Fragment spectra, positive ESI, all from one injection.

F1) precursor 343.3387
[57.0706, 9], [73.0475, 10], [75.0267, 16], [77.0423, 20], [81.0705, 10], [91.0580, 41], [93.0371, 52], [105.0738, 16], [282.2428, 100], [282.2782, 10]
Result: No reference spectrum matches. Formula: undetermined. By mass alone: 81.0705 C6H9+. RT 3338 s.

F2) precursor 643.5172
[59.0499, 8] C3H7O+, [81.0703, 10] C6H9+, [86.0969, 7] C5H12N+, [95.0857, 10] C7H11+, [184.0734, 14] C5H15NO4P+, [262.2529, 50] C18H32N+, [280.2630, 18], [500.4825, 100] C34H62NO+ (C2H10NO4P lost), [501.4836, 13], [518.4932, 25] C34H64NO2+ (C2H8NO3P lost)
Result: [M+H]+ of C36H71N2O5P; a weak lead is CCCCCCCCCC=CCCC=CC(O)C(COP(=O)(O)CCN)NC(=O)CCCCCCCCCCCCCCC or something close to it. RT 3336 s.
Possible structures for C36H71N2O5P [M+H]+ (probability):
  CCCCCCCCCC=CCCC=CC(O)C(COP(=O)(O)CCN)NC(=O)CCCCCCCCCCCCCCC (0.38)
  other (0.62)

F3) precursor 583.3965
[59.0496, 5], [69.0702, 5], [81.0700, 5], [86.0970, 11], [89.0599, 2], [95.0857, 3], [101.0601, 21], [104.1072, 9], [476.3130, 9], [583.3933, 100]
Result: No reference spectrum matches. Formula: undetermined. By mass alone: 104.1072 C5H14NO+, 101.0601 C5H9O2+, 95.0857 C7H11+, 89.0599 C4H9O2+, 86.0970 C5H12N+, 81.0700 C6H9+, 69.0702 C5H9+, 59.0496 C3H7O+. RT 3335 s.

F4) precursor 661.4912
[59.0499, 3], [86.0968, 3], [95.0860, 3], [104.1072, 3], [282.2427, 9] C17H32NO2+, [284.2583, 30] C17H34NO2+, [310.2737, 8], [519.4468, 3], [520.4726, 100] C33H62NO3+ (C2H8NO4P lost), [521.4748, 13]
Result: Ion C35H70N2O7P+, likely [M+H]+ of C35H69N2O7P; structure open. RT 3333 s.

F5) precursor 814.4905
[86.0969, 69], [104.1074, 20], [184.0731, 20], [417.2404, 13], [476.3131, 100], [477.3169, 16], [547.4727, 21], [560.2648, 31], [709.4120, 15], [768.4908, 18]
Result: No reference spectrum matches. Formula: undetermined. By mass alone: 104.1074 C5H14NO+, 86.0969 C5H12N+. RT 3336 s.

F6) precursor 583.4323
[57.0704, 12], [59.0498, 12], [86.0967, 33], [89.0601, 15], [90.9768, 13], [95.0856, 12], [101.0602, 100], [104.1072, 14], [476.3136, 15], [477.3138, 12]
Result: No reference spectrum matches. Formula: undetermined. By mass alone: 104.1072 C5H14NO+, 101.0602 C5H9O2+, 95.0856 C7H11+, 89.0601 C4H9O2+, 86.0967 C5H12N+, 59.0498 C3H7O+, 57.0704 C4H9+. RT 3333 s.

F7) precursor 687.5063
[67.0549, 4], [69.0705, 3], [81.0704, 6] C6H9+, [83.0860, 3], [95.0860, 7] C7H11+, [121.1014, 4], [310.2737, 54], [545.4559, 7], [546.4882, 100] C35H64NO3+ (C2H8NO4P lost), [547.4889, 15]
Result: Best ion formula, uncertain: C37H72N2O7P+. RT 3337 s.

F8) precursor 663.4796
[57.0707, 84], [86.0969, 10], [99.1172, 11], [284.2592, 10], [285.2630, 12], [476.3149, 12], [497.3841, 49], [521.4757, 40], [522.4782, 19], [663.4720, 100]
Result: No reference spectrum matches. Formula: undetermined. By mass alone: 99.1172 C7H15+, 86.0969 C5H12N+. RT 3339 s.

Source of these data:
Organism or sample type: Bathymodiolus brooksi
Instrument: Q Exactive
Preparation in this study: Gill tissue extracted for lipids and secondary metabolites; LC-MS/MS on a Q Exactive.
Sample metadata: material: gill tissue
Project: Bathymodiolus comp
